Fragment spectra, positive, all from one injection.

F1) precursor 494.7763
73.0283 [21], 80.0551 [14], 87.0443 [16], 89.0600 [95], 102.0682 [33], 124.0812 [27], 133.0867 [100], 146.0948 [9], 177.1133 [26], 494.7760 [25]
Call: By mass alone: 89.0600 C4H9O2+, 87.0443 C4H7O2+, 73.0283 C3H5O2+. Commonly read as 89.0600 (polyethylene glycol unit), though other structures fit. Observed at 3.9 min.

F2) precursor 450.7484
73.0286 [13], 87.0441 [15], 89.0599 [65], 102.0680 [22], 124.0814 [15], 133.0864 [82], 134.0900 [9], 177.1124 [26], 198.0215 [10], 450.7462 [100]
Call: By mass alone: 89.0599 C4H9O2+, 87.0441 C4H7O2+, 73.0286 C3H5O2+. Commonly read as 89.0599 (polyethylene glycol unit), though other structures fit. Observed at 3.8 min.

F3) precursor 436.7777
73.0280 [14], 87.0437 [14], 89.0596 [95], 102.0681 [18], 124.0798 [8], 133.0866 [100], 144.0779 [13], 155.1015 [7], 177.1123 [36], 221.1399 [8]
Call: By mass alone: 89.0596 C4H9O2+, 87.0437 C4H7O2+, 73.0280 C3H5O2+. Commonly read as 89.0596 (polyethylene glycol unit), though other structures fit. Observed at 3.8 min.

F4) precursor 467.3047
73.0289 [9] "C3H5O2+", 89.0599 [50], 102.0677 [14], 133.0868 [49], 144.0772 [10] "C5H10N3O2+", 177.1125 [17], 285.1631 [19], 343.1687 [21], 344.1753 [100], 345.1778 [24]
Call: Tentative composition C27H39N4O3+. This scan alone may not settle the call. Confidence 0.67. Observed at 3.9 min.
Structure candidates for C27H38N4O3 [M+H]+, most likely first: CC(C)C(C(=O)NC(Cc1ccccc1)CC(O)C(N)Cc1ccccc1)N1CCCNC1=O 0.35; none of these 0.65

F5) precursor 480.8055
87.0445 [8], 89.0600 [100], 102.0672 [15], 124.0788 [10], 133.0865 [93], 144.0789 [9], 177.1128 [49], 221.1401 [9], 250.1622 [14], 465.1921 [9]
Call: By mass alone: 89.0600 C4H9O2+, 87.0445 C4H7O2+. Commonly read as 89.0600 (polyethylene glycol unit), though other structures fit. Observed at 3.9 min.

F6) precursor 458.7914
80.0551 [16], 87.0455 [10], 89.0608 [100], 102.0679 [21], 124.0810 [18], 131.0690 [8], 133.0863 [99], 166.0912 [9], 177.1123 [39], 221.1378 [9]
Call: By mass alone: 89.0608 C4H9O2+, 87.0455 C4H7O2+. Commonly read as 89.0608 (polyethylene glycol unit), though other structures fit. Observed at 3.9 min.

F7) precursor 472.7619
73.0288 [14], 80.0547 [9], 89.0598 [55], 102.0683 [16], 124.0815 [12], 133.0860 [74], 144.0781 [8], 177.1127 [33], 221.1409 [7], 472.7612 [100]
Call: By mass alone: 89.0598 C4H9O2+, 73.0288 C3H5O2+. Commonly read as 89.0598 (polyethylene glycol unit), though other structures fit. Observed at 3.9 min.

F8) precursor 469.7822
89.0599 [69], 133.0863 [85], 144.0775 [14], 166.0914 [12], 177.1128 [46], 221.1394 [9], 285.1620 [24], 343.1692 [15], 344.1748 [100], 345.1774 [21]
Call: By mass alone: 89.0599 C4H9O2+. Commonly read as 89.0599 (polyethylene glycol unit), though other structures fit. Observed at 3.8 min.

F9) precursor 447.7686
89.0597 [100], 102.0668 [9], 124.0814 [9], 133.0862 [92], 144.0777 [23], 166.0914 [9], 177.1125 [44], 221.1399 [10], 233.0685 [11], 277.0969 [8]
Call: By mass alone: 89.0597 C4H9O2+. Commonly read as 89.0597 (polyethylene glycol unit), though other structures fit. Observed at 3.8 min.

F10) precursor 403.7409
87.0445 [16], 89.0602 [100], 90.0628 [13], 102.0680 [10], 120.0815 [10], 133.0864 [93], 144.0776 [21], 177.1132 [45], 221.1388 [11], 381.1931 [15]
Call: By mass alone: 89.0602 C4H9O2+, 87.0445 C4H7O2+. Commonly read as 89.0602 (polyethylene glycol unit), though other structures fit. Observed at 3.7 min.

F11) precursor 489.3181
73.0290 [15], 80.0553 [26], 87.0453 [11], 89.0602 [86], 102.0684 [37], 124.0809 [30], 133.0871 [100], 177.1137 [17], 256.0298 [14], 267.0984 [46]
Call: By mass alone: 89.0602 C4H9O2+, 87.0453 C4H7O2+, 73.0290 C3H5O2+. Commonly read as 89.0602 (polyethylene glycol unit), though other structures fit. Observed at 3.9 min.

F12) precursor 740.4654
86.0985 [36], 89.0596 [57] "C4H9O2+", 133.0862 [100] "C6H13O3+", 136.0760 [22], 177.1105 [47] "C8H17O4+", 201.1210 [18], 206.1019 [17] "C8H16NO5+", 345.1420 [34], 724.4437 [21], 740.4679 [19] "precursor"
Call: Ion formula C32H70NO17+; adduct and structure open. Class: Organooxygen compounds. This scan alone may not settle the call. Confidence 0.92. Observed at 3.6 min.

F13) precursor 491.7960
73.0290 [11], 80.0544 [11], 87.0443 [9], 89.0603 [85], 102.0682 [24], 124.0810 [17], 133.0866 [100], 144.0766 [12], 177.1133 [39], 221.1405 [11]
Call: By mass alone: 89.0603 C4H9O2+, 87.0443 C4H7O2+, 73.0290 C3H5O2+. Commonly read as 89.0603 (polyethylene glycol unit), though other structures fit. Observed at 3.9 min.

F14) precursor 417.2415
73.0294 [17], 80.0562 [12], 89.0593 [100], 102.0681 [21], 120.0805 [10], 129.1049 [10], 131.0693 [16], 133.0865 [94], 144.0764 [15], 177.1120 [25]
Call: Probably not a sample metabolite as such: magnesium adduct ion, MgC13H37N4O9+. Confidence 0.59. Observed at 3.7 min.

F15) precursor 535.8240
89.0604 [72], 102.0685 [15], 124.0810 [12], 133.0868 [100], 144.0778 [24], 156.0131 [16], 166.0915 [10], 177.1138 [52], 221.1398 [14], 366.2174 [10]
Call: By mass alone: 89.0604 C4H9O2+. Commonly read as 89.0604 (polyethylene glycol unit), though other structures fit. Observed at 4.0 min.

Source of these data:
Species: Homo sapiens
Mass spectrometer: maXis
Study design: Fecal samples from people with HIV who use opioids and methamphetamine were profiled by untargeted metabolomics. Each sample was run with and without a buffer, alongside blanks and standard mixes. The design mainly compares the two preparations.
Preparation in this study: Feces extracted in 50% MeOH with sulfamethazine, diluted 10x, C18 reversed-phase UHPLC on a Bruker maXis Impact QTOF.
Sample metadata: treatment: with buffer; material: feces; method: C18 RP-UHPLC, Bruker maXis Impact; extract: 50% methanol; clinical group: HIV infection with opioid and methamphetamine addiction
Dataset: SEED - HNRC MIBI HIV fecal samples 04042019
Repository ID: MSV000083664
